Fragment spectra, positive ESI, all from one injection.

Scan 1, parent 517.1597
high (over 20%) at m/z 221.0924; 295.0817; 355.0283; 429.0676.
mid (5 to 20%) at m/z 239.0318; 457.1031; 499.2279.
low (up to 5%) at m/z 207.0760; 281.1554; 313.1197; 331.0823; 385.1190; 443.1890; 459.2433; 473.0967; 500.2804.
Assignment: Reads as siloxane background ion. A better scan would help confirm this. Retention 930 s.

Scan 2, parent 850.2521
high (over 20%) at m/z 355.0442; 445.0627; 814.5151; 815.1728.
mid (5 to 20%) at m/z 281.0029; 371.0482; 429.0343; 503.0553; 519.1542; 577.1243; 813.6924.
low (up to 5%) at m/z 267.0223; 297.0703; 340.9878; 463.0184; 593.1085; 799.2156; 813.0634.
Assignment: Reads as siloxane background ion. A better scan would help confirm this. Retention 938 s.

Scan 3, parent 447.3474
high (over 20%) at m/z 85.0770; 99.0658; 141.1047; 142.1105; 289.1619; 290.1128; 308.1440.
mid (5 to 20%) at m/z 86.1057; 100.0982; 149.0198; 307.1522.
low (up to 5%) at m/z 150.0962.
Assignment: Tentative composition C28H47O4+. A better scan would help confirm this. Much of the strong signal is not assigned to this ion. Retention 938 s.

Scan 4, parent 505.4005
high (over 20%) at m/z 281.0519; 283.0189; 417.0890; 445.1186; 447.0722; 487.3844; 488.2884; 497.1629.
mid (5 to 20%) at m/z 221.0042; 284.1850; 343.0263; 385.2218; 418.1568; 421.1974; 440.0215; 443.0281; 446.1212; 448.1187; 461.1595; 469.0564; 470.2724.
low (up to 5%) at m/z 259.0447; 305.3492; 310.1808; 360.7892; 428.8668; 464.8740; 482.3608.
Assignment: Tentative composition C30H53N2O4+. A better scan would help confirm this. Much of the strong signal is not assigned to this ion. Retention 939 s.

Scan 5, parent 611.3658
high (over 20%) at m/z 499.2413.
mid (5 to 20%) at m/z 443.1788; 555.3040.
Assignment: Tentative composition C40H52O3P+. Class: Benzene and substituted derivatives. Retention 941 s.
Ranked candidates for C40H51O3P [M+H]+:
  0.10 CC(C)(C)c1ccc(OP(Oc2ccc(-c3ccccc3)cc2)Oc2ccc(C(C)(C)C)cc2C(C)(C)C)c(C(C)(C)C)c1 (in silico)
  0.90 something else
Annotated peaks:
  555.3040 C36H44O3P+ (C4H8 lost)
  499.2413 C32H36O3P+
  443.1788 C28H28O3P+

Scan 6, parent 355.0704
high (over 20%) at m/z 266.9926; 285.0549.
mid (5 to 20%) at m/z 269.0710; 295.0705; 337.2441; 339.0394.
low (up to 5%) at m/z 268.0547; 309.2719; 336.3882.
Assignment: Reads as siloxane background ion. A better scan would help confirm this. Retention 944 s.

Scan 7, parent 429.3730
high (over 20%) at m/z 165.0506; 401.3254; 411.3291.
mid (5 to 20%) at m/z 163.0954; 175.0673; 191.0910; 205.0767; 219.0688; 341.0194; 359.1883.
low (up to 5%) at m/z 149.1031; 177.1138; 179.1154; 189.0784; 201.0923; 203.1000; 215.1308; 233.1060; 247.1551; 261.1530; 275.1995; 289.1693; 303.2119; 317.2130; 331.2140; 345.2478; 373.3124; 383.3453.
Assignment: Ion formula C29H49O2+; adduct and structure open. A better scan would help confirm this. Much of the strong signal is not assigned to this ion. Retention 945 s.

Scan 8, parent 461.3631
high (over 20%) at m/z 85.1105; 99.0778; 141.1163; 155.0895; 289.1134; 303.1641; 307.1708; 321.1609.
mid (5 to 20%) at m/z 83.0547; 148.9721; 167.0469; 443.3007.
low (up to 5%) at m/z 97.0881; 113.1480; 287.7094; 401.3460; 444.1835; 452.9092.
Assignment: Tentative composition C29H49O4+. A better scan would help confirm this. Much of the strong signal is not assigned to this ion. Retention 947 s.

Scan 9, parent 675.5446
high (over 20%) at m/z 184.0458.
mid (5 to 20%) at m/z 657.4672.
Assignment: Ion formula C37H76N2O6P+; adduct and structure open. A better scan would help confirm this. Much of the strong signal is not assigned to this ion. Retention 957 s.

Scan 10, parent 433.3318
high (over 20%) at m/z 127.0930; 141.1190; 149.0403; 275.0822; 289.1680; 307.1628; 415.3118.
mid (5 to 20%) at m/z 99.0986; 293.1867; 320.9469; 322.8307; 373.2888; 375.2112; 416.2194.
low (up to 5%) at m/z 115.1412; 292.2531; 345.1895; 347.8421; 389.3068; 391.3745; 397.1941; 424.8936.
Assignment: Tentative composition C27H45O4+. A better scan would help confirm this. Much of the strong signal is not assigned to this ion. Retention 959 s.

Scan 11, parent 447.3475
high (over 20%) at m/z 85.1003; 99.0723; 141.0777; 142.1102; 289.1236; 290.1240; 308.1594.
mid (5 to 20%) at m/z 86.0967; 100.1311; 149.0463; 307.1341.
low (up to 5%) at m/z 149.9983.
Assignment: Tentative composition C28H47O4+. A better scan would help confirm this. Much of the strong signal is not assigned to this ion. Retention 961 s.

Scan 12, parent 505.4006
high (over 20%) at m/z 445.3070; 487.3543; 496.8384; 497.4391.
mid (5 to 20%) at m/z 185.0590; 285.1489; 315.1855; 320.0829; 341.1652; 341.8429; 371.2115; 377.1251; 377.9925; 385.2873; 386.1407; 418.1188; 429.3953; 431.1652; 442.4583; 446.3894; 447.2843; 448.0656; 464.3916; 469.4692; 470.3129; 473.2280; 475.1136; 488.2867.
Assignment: Tentative composition C30H53N2O4+. A better scan would help confirm this. Much of the strong signal is not assigned to this ion. Retention 961 s.

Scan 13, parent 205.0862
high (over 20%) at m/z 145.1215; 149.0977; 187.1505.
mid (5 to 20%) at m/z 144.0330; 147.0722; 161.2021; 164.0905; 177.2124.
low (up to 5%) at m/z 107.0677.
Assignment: Tentative composition C12H13O3+. A better scan would help confirm this. Much of the strong signal is not assigned to this ion. Retention 965 s.

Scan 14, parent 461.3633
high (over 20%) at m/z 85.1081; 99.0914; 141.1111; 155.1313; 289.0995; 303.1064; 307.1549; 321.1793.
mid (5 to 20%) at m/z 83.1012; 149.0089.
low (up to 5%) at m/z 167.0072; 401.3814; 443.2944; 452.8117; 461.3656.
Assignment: Ion formula C29H49O4+; adduct and structure open. A better scan would help confirm this. Much of the strong signal is not assigned to this ion. Retention 969 s.

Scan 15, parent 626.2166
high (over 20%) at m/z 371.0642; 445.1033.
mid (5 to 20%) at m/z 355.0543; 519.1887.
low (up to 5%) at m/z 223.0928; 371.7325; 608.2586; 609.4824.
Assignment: Reads as siloxane background ion. A better scan would help confirm this. Retention 970 s.

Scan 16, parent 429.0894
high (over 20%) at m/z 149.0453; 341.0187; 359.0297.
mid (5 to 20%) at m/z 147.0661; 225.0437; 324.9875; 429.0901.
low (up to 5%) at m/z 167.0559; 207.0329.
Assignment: Reads as siloxane background ion. Retention 976 s.

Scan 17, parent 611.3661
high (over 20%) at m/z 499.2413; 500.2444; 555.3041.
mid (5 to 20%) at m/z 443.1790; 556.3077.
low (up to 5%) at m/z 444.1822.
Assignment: Tentative composition C40H52O3P+. Retention 976 s.
Ranked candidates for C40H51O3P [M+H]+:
  0.10 CC(C)(C)c1ccc(OP(Oc2ccc(-c3ccccc3)cc2)Oc2ccc(C(C)(C)C)cc2C(C)(C)C)c(C(C)(C)C)c1 (in silico)
  0.90 something else
Annotated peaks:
  555.3041 C36H44O3P+ (C4H8 lost)
  499.2413 C32H36O3P+
  443.1790 C28H28O3P+

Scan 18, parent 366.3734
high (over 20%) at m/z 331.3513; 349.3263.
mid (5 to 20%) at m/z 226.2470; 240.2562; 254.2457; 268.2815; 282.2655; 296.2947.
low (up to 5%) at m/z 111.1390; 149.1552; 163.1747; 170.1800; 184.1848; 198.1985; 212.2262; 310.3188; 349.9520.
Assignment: Tentative composition C24H48NO+. A better scan would help confirm this. Much of the strong signal is not assigned to this ion. Retention 979 s.

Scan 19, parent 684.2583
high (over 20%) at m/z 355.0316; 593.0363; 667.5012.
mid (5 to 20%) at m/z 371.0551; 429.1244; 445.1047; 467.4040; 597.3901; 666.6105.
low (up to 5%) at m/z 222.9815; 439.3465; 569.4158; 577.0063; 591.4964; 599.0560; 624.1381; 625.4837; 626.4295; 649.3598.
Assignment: Reads as siloxane background ion. A better scan would help confirm this. Retention 994 s.

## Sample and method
Organism: Homo sapiens
Instrument: LTQ Velos ETD
Clinical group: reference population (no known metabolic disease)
Method: lipidomics LC-MS/MS positive mode
Material: cerebrospinal fluid
Study: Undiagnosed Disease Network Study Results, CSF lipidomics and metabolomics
